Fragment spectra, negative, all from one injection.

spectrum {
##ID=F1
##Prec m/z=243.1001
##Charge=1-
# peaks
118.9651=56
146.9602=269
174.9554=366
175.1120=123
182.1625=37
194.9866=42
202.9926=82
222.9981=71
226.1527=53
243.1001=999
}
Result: Best ion formula, uncertain: C13H16NaO3-. This ion alone may not settle the call. The spectrum may be mixed. Observed at 6.3 min. Collision energy 40.

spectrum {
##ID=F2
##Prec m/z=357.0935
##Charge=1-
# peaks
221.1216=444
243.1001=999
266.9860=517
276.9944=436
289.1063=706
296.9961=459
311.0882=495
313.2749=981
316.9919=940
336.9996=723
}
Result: Formula: undetermined. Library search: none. The spectrum may be mixed. Observed at 6.3 min. Collision energy 40.

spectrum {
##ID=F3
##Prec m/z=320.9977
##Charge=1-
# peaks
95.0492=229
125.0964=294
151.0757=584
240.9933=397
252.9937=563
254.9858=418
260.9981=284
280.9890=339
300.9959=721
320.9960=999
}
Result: Reads as metal adduct ion. The spectrum may be mixed. Observed at 6.3 min. Collision energy 40.

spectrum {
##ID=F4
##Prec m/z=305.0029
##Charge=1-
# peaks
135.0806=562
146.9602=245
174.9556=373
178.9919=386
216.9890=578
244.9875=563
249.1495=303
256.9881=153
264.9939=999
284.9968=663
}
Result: Formula: undetermined. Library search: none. The spectrum may be mixed. Observed at 6.3 min. Collision energy 40.

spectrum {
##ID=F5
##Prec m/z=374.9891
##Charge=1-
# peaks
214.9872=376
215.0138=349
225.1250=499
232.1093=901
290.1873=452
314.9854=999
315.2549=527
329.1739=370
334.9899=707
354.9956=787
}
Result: Formula: undetermined. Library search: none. The spectrum may be mixed. Observed at 6.3 min. Collision energy 40.

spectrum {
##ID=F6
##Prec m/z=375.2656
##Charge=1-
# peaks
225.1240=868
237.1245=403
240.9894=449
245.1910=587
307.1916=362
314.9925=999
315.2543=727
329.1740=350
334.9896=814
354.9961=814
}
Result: Formula: undetermined. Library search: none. The spectrum may be mixed. Observed at 6.3 min. Collision energy 40.

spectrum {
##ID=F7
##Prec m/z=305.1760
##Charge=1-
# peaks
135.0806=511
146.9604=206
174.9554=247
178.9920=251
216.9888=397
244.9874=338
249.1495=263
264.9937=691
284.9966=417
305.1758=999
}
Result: Formula: undetermined. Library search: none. The spectrum may be mixed. Observed at 6.3 min. Collision energy 40.

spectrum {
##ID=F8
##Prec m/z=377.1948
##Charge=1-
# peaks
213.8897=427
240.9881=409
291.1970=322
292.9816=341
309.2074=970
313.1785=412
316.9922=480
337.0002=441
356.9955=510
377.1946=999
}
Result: Formula: undetermined. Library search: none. The spectrum may be mixed. Observed at 6.3 min. Collision energy 40.

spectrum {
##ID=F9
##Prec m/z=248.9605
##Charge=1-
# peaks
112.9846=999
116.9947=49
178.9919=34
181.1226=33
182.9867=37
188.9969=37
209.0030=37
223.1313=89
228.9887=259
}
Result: Likely salt cluster ion: C4O4F6Na-. Observed at 6.3 min. Collision energy 40.

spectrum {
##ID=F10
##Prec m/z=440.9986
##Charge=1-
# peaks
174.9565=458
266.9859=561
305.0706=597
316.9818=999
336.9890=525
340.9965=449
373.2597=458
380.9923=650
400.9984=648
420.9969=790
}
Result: Formula: undetermined. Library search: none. The spectrum may be mixed. Observed at 6.4 min. Collision energy 40.

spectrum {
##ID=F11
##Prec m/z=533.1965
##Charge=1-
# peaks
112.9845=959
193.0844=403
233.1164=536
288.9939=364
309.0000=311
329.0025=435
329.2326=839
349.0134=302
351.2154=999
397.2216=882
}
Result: Formula: undetermined. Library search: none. The spectrum may be mixed. Observed at 6.4 min. Collision energy 40.

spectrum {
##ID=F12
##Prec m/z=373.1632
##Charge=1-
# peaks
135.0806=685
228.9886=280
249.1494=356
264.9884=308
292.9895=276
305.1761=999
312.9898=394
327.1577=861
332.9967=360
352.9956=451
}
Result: Best ion formula, uncertain: C19H26NaO6-. This ion alone may not settle the call. The spectrum may be mixed. Observed at 6.4 min. Collision energy 40.

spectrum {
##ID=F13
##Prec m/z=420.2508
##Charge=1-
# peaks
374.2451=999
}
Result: Best ion formula, uncertain: C22H34N3O5-. This ion alone may not settle the call. Observed at 6.4 min. Collision energy 40.

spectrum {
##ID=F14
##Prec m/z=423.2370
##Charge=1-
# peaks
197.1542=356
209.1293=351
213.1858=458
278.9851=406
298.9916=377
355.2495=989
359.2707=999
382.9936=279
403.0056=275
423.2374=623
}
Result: Formula: undetermined. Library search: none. The spectrum may be mixed. Observed at 6.4 min. Collision energy 40.

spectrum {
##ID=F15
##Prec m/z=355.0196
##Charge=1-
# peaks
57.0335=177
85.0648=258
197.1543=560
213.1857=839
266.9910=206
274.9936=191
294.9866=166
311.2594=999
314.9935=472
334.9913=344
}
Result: Formula: undetermined. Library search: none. The spectrum may be mixed. Observed at 6.4 min. Collision energy 40.

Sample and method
Source: Triticum aestivum
Mass spectrometer: Thermo Q Exactive HF-X Orbitrap
Sample metadata: strain: Zhoumai 22; method: negative polarity, C18; material: grain; extract: 80% methanol; chromatography: Reversed phase; Thermo Hypersil GOLD C18 (100 x 2.1mm, 1.9um); cultivar: ZM22
Study: Comparative untargeted metabolomics analysis the wheat grains in cultivars zhengmai 7698 and zhoumai 22
